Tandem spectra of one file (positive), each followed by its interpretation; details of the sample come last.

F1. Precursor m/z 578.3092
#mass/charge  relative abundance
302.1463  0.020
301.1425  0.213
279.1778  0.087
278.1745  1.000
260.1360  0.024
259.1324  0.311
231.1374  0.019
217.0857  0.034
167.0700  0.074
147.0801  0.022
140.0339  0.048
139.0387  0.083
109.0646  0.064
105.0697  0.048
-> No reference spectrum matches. Formula: undetermined. Low-mass fragments fit 139.0387 C7H7O3+, 109.0646 C7H9O+. RT 5.8 min.

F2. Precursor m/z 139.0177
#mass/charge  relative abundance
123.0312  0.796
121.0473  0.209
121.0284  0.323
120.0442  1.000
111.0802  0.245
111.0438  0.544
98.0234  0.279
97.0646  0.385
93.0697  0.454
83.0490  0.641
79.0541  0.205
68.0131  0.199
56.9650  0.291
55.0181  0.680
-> Reads as calcium adduct ion (CaC4H7N2O+). This scan alone may not settle the call. Estimated probability 0.77. RT 5.6 min.

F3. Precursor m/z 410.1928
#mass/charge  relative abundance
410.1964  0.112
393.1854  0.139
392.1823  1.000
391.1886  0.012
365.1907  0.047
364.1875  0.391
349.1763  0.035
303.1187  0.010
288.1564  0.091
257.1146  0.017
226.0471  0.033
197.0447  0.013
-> Ion C22H29NNaO5+, likely [M+Na]+ of C22H29NO5; structure open. This ion alone may not settle the call. Estimated probability 0.88. RT 5.8 min.
Peaks: m/z 288.1564 C15H23NNaO3+; m/z 364.1875 C21H27NNaO3+; m/z 392.1823 C22H27NNaO4+; m/z 410.1964 C22H29NNaO5+ (precursor)

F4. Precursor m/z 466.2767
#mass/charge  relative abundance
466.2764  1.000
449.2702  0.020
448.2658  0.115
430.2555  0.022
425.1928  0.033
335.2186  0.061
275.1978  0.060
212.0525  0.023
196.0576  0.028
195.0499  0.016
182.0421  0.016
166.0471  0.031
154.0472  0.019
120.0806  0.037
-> Best ion formula, uncertain: C23H41NNaO7+. Estimated probability 0.83. RT 5.6 min.
Peaks: m/z 120.0806 C8H10N+; m/z 154.0472 C5H9NNaO3+; m/z 166.0471 C6H9NNaO3+; m/z 182.0421 C6H9NNaO4+; m/z 195.0499 C6H11O7+; m/z 196.0576 C7H11NNaO4+; m/z 212.0525 C7H11NNaO5+; m/z 275.1978 C16H28NaO2+; m/z 335.2186 C18H32NaO4+; m/z 448.2658 C23H39NNaO6+; m/z 466.2764 C23H41NNaO7+ (precursor)

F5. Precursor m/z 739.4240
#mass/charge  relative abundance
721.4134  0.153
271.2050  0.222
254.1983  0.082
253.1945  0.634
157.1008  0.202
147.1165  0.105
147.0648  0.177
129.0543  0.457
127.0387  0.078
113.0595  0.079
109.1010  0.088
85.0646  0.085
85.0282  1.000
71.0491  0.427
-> Tentatively CC1OC(OC2C(OC3CCC4(C)C(=CCC5C4CCC4(C)C5CC5OC6(CCC(CO)CO6)C(C)C54)C3)OC(CO)C(O)C2O)C(O)C(O)C1O or a related isomer (C39H62O13, [M+H]+). Likely class: Steroids and steroid derivatives. Estimated probability 0.52. RT 5.1 min.
Peaks: m/z 71.0491 C4H7O+; m/z 85.0282 C4H5O2+; m/z 85.0646 C5H9O+; m/z 109.1010 C8H13+; m/z 113.0595 C6H9O2+; m/z 127.0387 C6H7O3+; m/z 129.0543 C6H9O3+; m/z 147.0648 C6H11O4+; m/z 147.1165 C11H15+; m/z 157.1008 C12H13+; m/z 253.1945 C19H25+; m/z 271.2050 C19H27O+; m/z 721.4134 C39H61O12+

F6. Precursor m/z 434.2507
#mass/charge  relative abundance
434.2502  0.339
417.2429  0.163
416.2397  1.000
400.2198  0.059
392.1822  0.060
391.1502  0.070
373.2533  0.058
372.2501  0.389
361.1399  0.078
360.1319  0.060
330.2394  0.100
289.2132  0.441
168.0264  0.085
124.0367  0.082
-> Tentatively CCCCCCC(=O)CCCCCCC=CC(O)C1OC(=O)C(NC(C)=O)C1O (C22H37NO6, [M+Na]+). Estimated probability 0.53. RT 5.9 min.
Candidates for C22H37NO6 [M+Na]+, with the chance of each: CCCCCCC(=O)CCCCCCC=CC(O)C1OC(=O)C(NC(C)=O)C1O 53%; other 47%
Peaks: m/z 124.0367 C4H7NNaO2+; m/z 168.0264 C5H7NNaO4+; m/z 289.2132 C17H30NaO2+; m/z 330.2394 C19H33NNaO2+; m/z 372.2501 C21H35NNaO3+; m/z 416.2397 C22H35NNaO5+; m/z 434.2502 C22H37NNaO6+ (precursor)

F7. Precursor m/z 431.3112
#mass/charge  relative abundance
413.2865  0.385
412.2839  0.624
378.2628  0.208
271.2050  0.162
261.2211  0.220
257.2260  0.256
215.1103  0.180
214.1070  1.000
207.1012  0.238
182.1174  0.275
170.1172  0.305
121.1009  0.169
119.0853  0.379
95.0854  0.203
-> Best ion formula, uncertain: C22H43N2O6+. This ion alone may not settle the call. Estimated probability 0.65. RT 5.5 min.
Peaks: m/z 95.0854 C7H11+; m/z 119.0853 C9H11+; m/z 121.1009 C9H13+; m/z 170.1172 C9H16NO2+; m/z 182.1174 C10H16NO2+; m/z 207.1012 C12H15O3+; m/z 214.1070 C10H16NO4+; m/z 257.2260 C19H29+; m/z 271.2050 C19H27O+; m/z 378.2628 C22H36NO4+

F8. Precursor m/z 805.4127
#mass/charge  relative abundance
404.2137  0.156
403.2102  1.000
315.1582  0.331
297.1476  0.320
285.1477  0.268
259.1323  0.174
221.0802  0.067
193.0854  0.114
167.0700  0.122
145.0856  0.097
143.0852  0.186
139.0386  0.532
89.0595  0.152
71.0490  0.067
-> Best ion formula, uncertain: C46H61O12+. Estimated probability 0.82. RT 5.3 min.
Peaks: m/z 71.0490 C4H7O+; m/z 139.0386 C7H7O3+; m/z 143.0852 C11H11+; m/z 145.0856 C7H13O3+; m/z 167.0700 C9H11O3+; m/z 193.0854 C11H13O3+; m/z 221.0802 C12H13O4+; m/z 259.1323 C16H19O3+; m/z 285.1477 C18H21O3+; m/z 297.1476 C19H21O3+; m/z 315.1582 C19H23O4+; m/z 403.2102 C23H31O6+

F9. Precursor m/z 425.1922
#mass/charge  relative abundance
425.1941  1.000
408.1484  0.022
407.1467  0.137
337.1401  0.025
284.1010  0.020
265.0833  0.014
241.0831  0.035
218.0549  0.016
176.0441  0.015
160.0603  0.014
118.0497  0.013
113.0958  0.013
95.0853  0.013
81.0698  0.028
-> Best ion formula, uncertain: C23H30NaO6+. RT 5.6 min.

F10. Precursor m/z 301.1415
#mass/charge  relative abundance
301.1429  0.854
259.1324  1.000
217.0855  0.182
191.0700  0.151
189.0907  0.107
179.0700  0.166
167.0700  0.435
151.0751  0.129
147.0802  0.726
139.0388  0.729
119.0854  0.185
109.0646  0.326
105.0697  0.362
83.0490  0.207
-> Ion C18H21O4+, likely [M+H]+ of C18H20O4; structure open. Estimated probability 0.75. RT 5.8 min.
Peaks: m/z 83.0490 C5H7O+; m/z 105.0697 C8H9+; m/z 109.0646 C7H9O+; m/z 119.0854 C9H11+; m/z 139.0388 C7H7O3+; m/z 147.0802 C10H11O+; m/z 151.0751 C9H11O2+; m/z 167.0700 C9H11O3+; m/z 179.0700 C10H11O3+; m/z 189.0907 C12H13O2+; m/z 191.0700 C11H11O3+; m/z 217.0855 C13H13O3+; m/z 259.1324 C16H19O3+; m/z 301.1429 C18H21O4+ (precursor)

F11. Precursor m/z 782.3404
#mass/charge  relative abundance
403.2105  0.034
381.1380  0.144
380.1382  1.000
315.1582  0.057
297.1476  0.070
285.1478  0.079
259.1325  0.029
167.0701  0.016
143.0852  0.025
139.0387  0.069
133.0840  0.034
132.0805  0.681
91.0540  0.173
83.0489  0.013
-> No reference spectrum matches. Formula: undetermined. Low-mass fragments fit 139.0387 C7H7O3+, 132.0805 C9H10N+, 91.0540 C7H7+. Possible markers: 91.0540 (benzyl or tropylium). RT 5.2 min.

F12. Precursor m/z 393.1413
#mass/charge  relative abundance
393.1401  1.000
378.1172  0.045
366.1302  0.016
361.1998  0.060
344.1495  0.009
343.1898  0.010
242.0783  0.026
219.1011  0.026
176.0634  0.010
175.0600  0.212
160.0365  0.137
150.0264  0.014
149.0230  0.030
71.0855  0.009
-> Best ion formula, uncertain: C20H22N2NaO5+. Estimated probability 0.68. RT 5.8 min.
Peaks: m/z 71.0855 C5H11+; m/z 149.0230 C8H5O3+; m/z 160.0365 C7H7NNaO2+; m/z 175.0600 C7H11O5+; m/z 219.1011 C13H15O3+; m/z 242.0783 C12H13NNaO3+; m/z 344.1495 C19H22NO5+; m/z 366.1302 C19H21NNaO5+; m/z 378.1172 C19H19N2NaO5+•; m/z 393.1401 C20H22N2NaO5+ (precursor)

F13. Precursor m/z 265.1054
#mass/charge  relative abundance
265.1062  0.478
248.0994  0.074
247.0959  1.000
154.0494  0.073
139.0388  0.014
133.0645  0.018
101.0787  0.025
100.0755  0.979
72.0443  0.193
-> Best ion formula, uncertain: C14H17O5+. This scan alone may not settle the call. RT 5.1 min.

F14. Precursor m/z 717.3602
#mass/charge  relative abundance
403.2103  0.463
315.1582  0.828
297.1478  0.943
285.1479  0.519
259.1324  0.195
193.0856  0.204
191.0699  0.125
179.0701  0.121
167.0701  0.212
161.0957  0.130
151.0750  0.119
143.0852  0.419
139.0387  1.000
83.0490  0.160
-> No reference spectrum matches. Tentative formulas, best first: C42H53O10+, score 0.23. Low-mass fragments fit 143.0852 C11H11+, 139.0387 C7H7O3+, 83.0490 C5H7O+. RT 5.2 min.

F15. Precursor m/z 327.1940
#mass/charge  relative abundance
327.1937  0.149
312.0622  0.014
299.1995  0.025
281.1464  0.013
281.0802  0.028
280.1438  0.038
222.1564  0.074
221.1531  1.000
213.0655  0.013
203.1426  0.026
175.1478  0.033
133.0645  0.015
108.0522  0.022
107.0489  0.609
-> Best ion formula, uncertain: C21H27O3+. This scan alone may not settle the call. Estimated probability 0.85. RT 5.9 min.
Peaks: m/z 107.0489 C7H7O+; m/z 221.1531 C14H21O2+; m/z 327.1937 C21H27O3+ (precursor)

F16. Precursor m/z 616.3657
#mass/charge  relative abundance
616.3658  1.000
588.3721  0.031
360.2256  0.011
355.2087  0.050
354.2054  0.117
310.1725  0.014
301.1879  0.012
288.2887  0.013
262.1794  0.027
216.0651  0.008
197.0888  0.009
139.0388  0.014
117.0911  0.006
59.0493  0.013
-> Best ion formula, uncertain: C30H51N5NaO7+. This scan alone may not settle the call. Estimated probability 0.70. RT 5.5 min.
Candidates for C30H51N5O7 [M+Na]+, with the chance of each: Destruxin B, CCC(C)C1N=C(O)C2CCCN2C(=O)C(CC(C)C)OC(=O)CCN=C(O)C(C)N(C)C(=O)C(C(C)C)N(C)C1=O 6%; Trichodestruxin C, CC(C)CC1OC(=O)CCNC(=O)C(C)N(C)C(=O)C(C(C)C)N(C)C(=O)C(C(C)C)NC(=O)C2C(C)CCN2C1=O 5%; other 89%
Peaks: m/z 59.0493 C3H7O+; m/z 117.0911 C6H13O2+; m/z 139.0388 C7H7O3+; m/z 197.0888 C7H14N2NaO3+; m/z 216.0651 C12H10NO3+; m/z 262.1794 C16H24NO2+; m/z 288.2887 C17H38NO2+; m/z 301.1879 C16H26N2NaO2+; m/z 354.2054 C22H28NO3+; m/z 360.2256 C18H31N3NaO3+; m/z 588.3721 C29H51N5NaO6+; m/z 616.3658 C30H51N5NaO7+ (precursor)

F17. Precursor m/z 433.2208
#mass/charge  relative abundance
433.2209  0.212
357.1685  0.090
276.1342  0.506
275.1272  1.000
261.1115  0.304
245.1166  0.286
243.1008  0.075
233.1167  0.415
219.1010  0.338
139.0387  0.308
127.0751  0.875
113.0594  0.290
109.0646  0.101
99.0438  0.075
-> Ion C24H33O7+, likely [M+H]+ of C24H32O7; structure open. Estimated probability 0.79. RT 5.3 min.
Peaks: m/z 99.0438 C5H7O2+; m/z 109.0646 C7H9O+; m/z 113.0594 C6H9O2+; m/z 127.0751 C7H11O2+; m/z 139.0387 C7H7O3+; m/z 219.1010 C13H15O3+; m/z 233.1167 C14H17O3+; m/z 243.1008 C15H15O3+; m/z 245.1166 C15H17O3+; m/z 261.1115 C15H17O4+; m/z 275.1272 C16H19O4+; m/z 276.1342 C16H20O4+•; m/z 357.1685 C21H25O5+; m/z 433.2209 C24H33O7+ (precursor)

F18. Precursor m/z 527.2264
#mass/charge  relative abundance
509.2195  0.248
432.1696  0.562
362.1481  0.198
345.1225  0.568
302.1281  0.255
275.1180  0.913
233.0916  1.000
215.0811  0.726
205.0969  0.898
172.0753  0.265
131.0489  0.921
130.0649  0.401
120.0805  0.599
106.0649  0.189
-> Ion C30H31N4O5+, likely [M+H]+ of C30H30N4O5; structure open. Estimated probability 0.87. RT 5.3 min.
Peaks: m/z 106.0649 C7H8N+; m/z 120.0805 C8H10N+; m/z 130.0649 C9H8N+; m/z 131.0489 C9H7O+; m/z 172.0753 C11H10NO+; m/z 205.0969 C11H13N2O2+; m/z 215.0811 C12H11N2O2+; m/z 233.0916 C12H13N2O3+; m/z 275.1180 C18H15N2O+; m/z 302.1281 C19H16N3O+; m/z 345.1225 C21H17N2O3+; m/z 362.1481 C21H20N3O3+; m/z 432.1696 C28H22N3O2+

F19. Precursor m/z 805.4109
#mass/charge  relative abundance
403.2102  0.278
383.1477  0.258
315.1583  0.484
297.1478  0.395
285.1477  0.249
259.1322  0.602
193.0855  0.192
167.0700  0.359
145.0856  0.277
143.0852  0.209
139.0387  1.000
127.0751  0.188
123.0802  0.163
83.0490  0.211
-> Best ion formula, uncertain: C46H61O12+. This ion alone may not settle the call. Estimated probability 0.61. RT 5.9 min.
Peaks: m/z 83.0490 C5H7O+; m/z 123.0802 C8H11O+; m/z 127.0751 C7H11O2+; m/z 139.0387 C7H7O3+; m/z 143.0852 C11H11+; m/z 145.0856 C7H13O3+; m/z 167.0700 C9H11O3+; m/z 193.0855 C11H13O3+; m/z 259.1322 C16H19O3+; m/z 285.1477 C18H21O3+; m/z 297.1478 C19H21O3+; m/z 315.1583 C19H23O4+; m/z 383.1477 C22H23O6+; m/z 403.2102 C23H31O6+

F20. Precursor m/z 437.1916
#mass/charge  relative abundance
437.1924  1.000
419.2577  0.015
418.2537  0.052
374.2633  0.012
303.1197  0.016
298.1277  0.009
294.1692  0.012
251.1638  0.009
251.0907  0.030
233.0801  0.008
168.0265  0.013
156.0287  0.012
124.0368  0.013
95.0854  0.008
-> Best ion formula, uncertain: C24H30NaO6+. This scan alone may not settle the call. RT 5.8 min.

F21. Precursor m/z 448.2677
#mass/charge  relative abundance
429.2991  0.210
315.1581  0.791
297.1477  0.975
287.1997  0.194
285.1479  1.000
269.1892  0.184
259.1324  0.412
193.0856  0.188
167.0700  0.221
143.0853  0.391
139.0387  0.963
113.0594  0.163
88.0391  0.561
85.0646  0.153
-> Best ion formula, uncertain: C25H38NO6+. This scan alone may not settle the call. Estimated probability 0.84. RT 5.3 min.
Peaks: m/z 85.0646 C5H9O+; m/z 88.0391 C3H6NO2+; m/z 113.0594 C6H9O2+; m/z 139.0387 C7H7O3+; m/z 143.0853 C11H11+; m/z 167.0700 C9H11O3+; m/z 193.0856 C11H13O3+; m/z 259.1324 C16H19O3+; m/z 269.1892 C19H25O+; m/z 285.1479 C18H21O3+; m/z 287.1997 C19H27O2+; m/z 315.1581 C19H23O4+

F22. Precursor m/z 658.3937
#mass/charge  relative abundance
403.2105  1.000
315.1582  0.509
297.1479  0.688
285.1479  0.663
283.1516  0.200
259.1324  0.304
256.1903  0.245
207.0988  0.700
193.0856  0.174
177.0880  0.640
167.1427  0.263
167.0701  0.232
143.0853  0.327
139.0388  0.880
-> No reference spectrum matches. Formula: undetermined. Low-mass fragments fit 167.1427 C11H19O+, 143.0853 C11H11+, 139.0388 C7H7O3+. RT 5.3 min.

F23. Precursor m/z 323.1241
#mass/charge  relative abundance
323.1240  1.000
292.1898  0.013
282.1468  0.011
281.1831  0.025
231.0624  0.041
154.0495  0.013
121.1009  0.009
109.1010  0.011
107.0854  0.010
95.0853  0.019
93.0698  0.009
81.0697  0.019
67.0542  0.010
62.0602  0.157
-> Composition C18H20NaO4+; not identified further. This ion alone may not settle the call. RT 5.8 min.

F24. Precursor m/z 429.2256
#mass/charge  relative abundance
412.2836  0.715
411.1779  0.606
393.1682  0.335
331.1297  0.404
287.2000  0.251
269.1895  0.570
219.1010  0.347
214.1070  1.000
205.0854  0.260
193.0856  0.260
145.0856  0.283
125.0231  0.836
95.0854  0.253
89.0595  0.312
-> Best ion formula, uncertain: C25H33O6+. Estimated probability 0.63. RT 5.6 min.
Peaks: m/z 95.0854 C7H11+; m/z 125.0231 C6H5O3+; m/z 145.0856 C7H13O3+; m/z 193.0856 C11H13O3+; m/z 205.0854 C12H13O3+; m/z 219.1010 C13H15O3+; m/z 269.1895 C19H25O+; m/z 287.2000 C19H27O2+

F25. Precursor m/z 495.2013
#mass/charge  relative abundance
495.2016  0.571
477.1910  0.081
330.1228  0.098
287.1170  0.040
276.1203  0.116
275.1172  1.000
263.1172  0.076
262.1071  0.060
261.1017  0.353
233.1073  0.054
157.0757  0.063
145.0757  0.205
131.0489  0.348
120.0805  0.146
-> Ion C29H27N4O4+, likely [M+H]+ of C29H26N4O4; structure open. Likely class: Carboxylic acids and derivatives. Estimated probability 0.88. RT 5.4 min.
Peaks: m/z 120.0805 C8H10N+; m/z 131.0489 C9H7O+; m/z 145.0757 C9H9N2+; m/z 157.0757 C10H9N2+; m/z 233.1073 C16H13N2+; m/z 261.1017 C17H13N2O+; m/z 263.1172 C17H15N2O+; m/z 275.1172 C18H15N2O+; m/z 330.1228 C20H16N3O2+; m/z 477.1910 C29H25N4O3+; m/z 495.2016 C29H27N4O4+ (precursor)

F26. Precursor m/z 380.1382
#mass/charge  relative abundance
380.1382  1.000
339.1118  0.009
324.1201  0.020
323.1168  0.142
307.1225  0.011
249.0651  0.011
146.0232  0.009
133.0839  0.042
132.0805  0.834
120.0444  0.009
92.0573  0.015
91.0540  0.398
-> [M+H]+ of C24H17N3O2, probably Benzomalvin B, CN1C(=O)c2ccccc2-n2c(nc3ccccc3c2=O)C1=Cc1ccccc1. Likely class: Pyrimidodiazepines. Estimated probability 0.73. RT 5.2 min.
Candidates for C24H17N3O2 [M+H]+, with the chance of each: Benzomalvin B, CN1C(=O)c2ccccc2-n2c(nc3ccccc3c2=O)C1=Cc1ccccc1 73%; other 27%
Peaks: m/z 91.0540 C7H7+ benzyl/tropylium; m/z 132.0805 C9H10N+; m/z 323.1168 C22H15N2O+; m/z 380.1382 C24H18N3O2+ (precursor)

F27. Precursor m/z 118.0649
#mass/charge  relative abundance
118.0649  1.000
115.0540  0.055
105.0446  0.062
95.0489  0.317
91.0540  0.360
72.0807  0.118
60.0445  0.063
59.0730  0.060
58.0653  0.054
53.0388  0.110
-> Composition C8H8N+; not identified further. RT 5.2 min.

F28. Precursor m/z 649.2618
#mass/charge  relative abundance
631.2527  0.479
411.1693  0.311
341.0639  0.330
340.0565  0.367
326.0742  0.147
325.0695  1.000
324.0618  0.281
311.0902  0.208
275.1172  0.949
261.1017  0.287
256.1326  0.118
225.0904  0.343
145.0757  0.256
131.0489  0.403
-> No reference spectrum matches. Tentative formulas, best first: C35H38N4NaO7+, score 0.23. Neutral losses: H2O to 631.2527. Low-mass fragments fit 145.0757 C9H9N2+. RT 5.3 min.

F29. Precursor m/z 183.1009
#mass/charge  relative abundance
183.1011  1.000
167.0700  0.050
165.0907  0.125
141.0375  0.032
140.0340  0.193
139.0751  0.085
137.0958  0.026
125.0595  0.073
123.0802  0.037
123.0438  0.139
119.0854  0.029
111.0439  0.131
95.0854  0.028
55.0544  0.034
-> Ion C10H15O3+, likely [M+H]+ of C10H14O3; structure open. Estimated probability 0.78. RT 5.8 min.
Peaks: m/z 55.0544 C4H7+; m/z 95.0854 C7H11+; m/z 111.0439 C6H7O2+; m/z 119.0854 C9H11+; m/z 123.0438 C7H7O2+; m/z 123.0802 C8H11O+; m/z 125.0595 C7H9O2+; m/z 137.0958 C9H13O+; m/z 139.0751 C8H11O2+; m/z 165.0907 C10H13O2+; m/z 167.0700 C9H11O3+; m/z 183.1011 C10H15O3+ (precursor)

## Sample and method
Organism listed for the study: Alternaria
MS platform: Q Exactive
Material: fungal culture extract
Extract: ethyl acetate
Method: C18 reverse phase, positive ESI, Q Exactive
Time: 3 weeks
Dataset: Chemical and Genetic Fungal Diversity
